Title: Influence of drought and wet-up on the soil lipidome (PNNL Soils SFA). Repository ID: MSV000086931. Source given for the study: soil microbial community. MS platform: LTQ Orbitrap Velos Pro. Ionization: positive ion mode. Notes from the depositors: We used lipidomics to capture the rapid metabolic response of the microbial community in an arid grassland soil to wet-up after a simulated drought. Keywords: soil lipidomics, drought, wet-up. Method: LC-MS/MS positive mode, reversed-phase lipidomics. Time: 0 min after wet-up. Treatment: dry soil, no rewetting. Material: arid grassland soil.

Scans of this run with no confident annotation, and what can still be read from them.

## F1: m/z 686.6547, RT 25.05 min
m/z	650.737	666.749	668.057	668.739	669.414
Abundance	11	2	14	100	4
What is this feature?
Composition C42H86NO5+; not identified further. The selected precursor is its M+2 isotope peak.

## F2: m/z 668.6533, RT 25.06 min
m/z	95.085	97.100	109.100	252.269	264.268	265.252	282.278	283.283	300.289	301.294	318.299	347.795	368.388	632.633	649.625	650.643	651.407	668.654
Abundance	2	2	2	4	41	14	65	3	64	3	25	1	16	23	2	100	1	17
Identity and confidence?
Probably Cer 42:0;O3, C42H85NO4, as [M+H]+. Estimated probability 0.72.
Peak assignments: 668.654 precursor; 650.643 C42H84NO3+; 632.633 C42H82NO2+; 368.388 C24H50NO+; 318.299 C18H40NO3+; 300.289 C18H38NO2+; 282.278 C18H36NO+; 265.252 C18H33O+; 264.268 C18H34N+

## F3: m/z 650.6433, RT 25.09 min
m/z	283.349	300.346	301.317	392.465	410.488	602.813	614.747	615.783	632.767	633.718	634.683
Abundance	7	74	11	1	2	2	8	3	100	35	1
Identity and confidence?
Composition C42H84NO3+; not identified further. A better scan would help confirm this. Some main peaks are unassigned, so the spectrum may be mixed.

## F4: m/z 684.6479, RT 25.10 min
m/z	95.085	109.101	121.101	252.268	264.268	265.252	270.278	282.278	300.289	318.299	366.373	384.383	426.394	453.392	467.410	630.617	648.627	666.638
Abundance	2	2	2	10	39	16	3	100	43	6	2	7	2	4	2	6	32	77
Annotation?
A weak lead: Cer 42:0;O4, C42H85NO5, [M+H]+. Estimated probability 0.52.
Peak assignments: 666.638 C42H84NO4+; 648.627 C42H82NO3+; 630.617 C42H80NO2+; 384.383 C24H50NO2+; 318.299 C18H40NO3+; 300.289 C18H38NO2+; 282.278 C18H36NO+; 265.252 C18H33O+; 264.268 C18H34N+; 252.268 C17H34N+

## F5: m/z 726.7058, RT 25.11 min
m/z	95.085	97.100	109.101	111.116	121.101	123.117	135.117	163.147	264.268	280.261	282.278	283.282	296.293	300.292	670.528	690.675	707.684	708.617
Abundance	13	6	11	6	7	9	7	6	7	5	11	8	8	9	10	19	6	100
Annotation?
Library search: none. Formula: undetermined. Fragments with one fitting formula: 163.147 C12H19+, 135.117 C10H15+, 123.117 C9H15+, 121.101 C9H13+, 111.116 C8H15+, 109.101 C8H13+, 97.100 C7H13+, 95.085 C7H11+.

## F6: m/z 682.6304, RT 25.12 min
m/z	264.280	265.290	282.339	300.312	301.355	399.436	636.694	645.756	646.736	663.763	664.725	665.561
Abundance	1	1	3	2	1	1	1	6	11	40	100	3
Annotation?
Reads as inorganic or metal-containing ion. Estimated probability 0.65.

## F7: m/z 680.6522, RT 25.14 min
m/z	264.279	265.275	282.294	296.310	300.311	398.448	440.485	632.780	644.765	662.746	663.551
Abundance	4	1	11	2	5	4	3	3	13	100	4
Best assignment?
Composition C43H86NO4+; not identified further. A better scan would help confirm this. Some main peaks are unassigned, so the spectrum may be mixed.

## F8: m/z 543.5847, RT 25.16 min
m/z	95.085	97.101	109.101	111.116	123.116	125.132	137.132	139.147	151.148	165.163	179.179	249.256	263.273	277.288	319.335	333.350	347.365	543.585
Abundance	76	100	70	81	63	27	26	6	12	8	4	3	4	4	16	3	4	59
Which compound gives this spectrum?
Tentative composition C39H75+. Estimated probability 0.82.
Peak assignments: 543.585 precursor; 347.365 C25H47+; 319.335 C23H43+; 179.179 C13H23+; 165.163 C12H21+; 151.148 C11H19+; 139.147 C10H19+; 137.132 C10H17+; 125.132 C9H17+; 123.116 C9H15+; 111.116 C8H15+; 109.101 C8H13+; 97.101 C7H13+; 95.085 C7H11+

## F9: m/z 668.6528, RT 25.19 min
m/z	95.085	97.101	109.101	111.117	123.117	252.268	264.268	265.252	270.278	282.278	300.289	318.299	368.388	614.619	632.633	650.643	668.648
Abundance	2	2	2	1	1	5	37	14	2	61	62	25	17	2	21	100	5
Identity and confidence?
Probably Cer 42:0;O3, C42H85NO4, as [M+H]+. Estimated probability 0.73.
Peak assignments: 668.648 precursor; 650.643 C42H84NO3+; 632.633 C42H82NO2+; 368.388 C24H50NO+; 318.299 C18H40NO3+; 300.289 C18H38NO2+; 282.278 C18H36NO+; 265.252 C18H33O+; 264.268 C18H34N+; 252.268 C17H34N+

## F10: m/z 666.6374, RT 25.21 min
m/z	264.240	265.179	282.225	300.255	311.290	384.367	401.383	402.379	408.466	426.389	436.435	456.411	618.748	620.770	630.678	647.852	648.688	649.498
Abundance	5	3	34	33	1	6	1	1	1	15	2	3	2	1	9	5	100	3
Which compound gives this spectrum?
Tentative composition C42H84NO4+. Some main peaks are unassigned, so the spectrum may be mixed.

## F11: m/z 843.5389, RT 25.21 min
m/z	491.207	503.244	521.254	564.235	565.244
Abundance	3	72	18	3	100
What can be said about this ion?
Tentative composition C53H71N4O5+. Estimated probability 0.54.
Peak assignments: 565.244 C33H33N4O5+; 521.254 C32H33N4O3+; 503.244 C32H31N4O2+

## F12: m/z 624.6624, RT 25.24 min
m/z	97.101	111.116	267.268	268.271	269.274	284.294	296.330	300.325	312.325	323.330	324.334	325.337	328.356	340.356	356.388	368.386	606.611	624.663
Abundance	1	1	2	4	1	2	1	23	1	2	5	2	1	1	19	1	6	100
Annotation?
Tentative composition C41H86NO2+. A better scan would help confirm this. Estimated probability 0.70.
Peak assignments: 624.663 precursor; 368.386 C24H50NO+; 356.388 C23H50NO+; 340.356 C22H46NO+; 328.356 C21H46NO+; 323.330 C22H43O+; 312.325 C20H42NO+; 300.325 C19H42NO+; 296.330 C20H42N+; 284.294 C18H38NO+; 267.268 C18H35O+; 111.116 C8H15+; 97.101 C7H13+

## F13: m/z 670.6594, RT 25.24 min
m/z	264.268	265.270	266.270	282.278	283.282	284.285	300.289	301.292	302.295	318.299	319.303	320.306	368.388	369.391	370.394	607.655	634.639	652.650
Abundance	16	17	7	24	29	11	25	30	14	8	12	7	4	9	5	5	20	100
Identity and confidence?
Tentative composition C42H86NO4+. The selected precursor is its M+2 isotope peak.

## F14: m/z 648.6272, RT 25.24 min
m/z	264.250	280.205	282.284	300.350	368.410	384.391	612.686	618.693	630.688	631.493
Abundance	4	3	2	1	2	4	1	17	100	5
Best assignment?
Tentative composition C42H82NO3+. A better scan would help confirm this. Some main peaks are unassigned, so the spectrum may be mixed.

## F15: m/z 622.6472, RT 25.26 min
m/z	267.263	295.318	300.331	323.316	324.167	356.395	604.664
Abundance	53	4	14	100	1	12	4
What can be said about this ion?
Tentative composition C41H84NO2+. A better scan would help confirm this. Estimated probability 0.69.

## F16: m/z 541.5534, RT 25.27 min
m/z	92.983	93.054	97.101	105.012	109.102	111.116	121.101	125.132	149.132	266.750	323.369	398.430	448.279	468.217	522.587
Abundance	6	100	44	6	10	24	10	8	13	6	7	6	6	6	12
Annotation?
A weak lead: MG O-32:0, C35H72O3, [M+H]+. A better scan would help confirm this. Estimated probability 0.57.
Peak assignments: 149.132 C11H17+; 125.132 C9H17+; 121.101 C9H13+; 111.116 C8H15+; 97.101 C7H13+; 93.054 C3H9O3+

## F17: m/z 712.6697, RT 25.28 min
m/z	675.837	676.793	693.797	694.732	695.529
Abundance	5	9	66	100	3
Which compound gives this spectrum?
Composition C44H88NO5+; not identified further. The selected precursor is its M+2 isotope peak.

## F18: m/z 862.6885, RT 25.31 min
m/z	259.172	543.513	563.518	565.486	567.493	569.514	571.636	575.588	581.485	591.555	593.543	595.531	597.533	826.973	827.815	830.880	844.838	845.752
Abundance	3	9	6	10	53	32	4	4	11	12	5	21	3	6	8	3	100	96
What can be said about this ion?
Tentative composition C55H92NO6+. A better scan would help confirm this. Some main peaks are unassigned, so the spectrum may be mixed.

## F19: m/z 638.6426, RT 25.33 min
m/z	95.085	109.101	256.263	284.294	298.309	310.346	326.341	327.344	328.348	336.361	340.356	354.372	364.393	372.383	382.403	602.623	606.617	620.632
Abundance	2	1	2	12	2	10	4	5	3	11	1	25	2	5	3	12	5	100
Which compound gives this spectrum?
Probably Cer 41:0;O2, C41H83NO3, as [M+H]+. Estimated probability 0.78.
Peak assignments: 620.632 C41H82NO2+; 606.617 C40H80NO2+; 602.623 C41H80NO+; 372.383 C23H50NO2+; 354.372 C23H48NO+; 336.361 C23H46N+; 326.341 C21H44NO+; 310.346 C21H44N+; 284.294 C18H38NO+

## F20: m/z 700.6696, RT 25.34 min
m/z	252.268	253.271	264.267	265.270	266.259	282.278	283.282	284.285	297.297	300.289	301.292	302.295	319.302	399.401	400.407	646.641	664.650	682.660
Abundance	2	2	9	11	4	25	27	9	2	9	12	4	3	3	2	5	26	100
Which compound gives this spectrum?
Composition C43H88NO5+; not identified further. The selected precursor is its M+2 isotope peak.

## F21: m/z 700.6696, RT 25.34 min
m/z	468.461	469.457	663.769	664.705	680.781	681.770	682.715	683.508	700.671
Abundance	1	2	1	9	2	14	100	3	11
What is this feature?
Tentative composition C43H88NO5+. The selected precursor is its M+2 isotope peak.

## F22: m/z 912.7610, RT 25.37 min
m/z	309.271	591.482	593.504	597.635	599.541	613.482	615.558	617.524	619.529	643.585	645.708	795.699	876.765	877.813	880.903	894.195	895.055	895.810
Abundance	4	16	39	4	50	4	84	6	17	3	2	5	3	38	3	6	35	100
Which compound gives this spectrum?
Composition C57H102NO7+; not identified further. A better scan would help confirm this.

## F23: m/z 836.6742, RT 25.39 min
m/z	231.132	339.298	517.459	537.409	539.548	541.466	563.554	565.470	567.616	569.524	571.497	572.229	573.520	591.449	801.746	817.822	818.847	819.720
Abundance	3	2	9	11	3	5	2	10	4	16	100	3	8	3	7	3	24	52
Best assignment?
Composition C53H90NO6+; not identified further. A better scan would help confirm this.

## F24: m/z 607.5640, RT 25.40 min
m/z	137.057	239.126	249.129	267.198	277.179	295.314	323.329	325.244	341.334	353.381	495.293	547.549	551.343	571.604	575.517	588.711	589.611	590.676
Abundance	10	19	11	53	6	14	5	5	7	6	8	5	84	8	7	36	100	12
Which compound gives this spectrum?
Composition C39H75O4+; not identified further. A better scan would help confirm this.

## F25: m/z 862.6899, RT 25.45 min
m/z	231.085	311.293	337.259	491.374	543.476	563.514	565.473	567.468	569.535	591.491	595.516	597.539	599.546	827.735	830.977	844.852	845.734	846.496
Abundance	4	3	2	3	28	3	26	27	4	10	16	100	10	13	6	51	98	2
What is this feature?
Tentative composition C55H92NO6+.
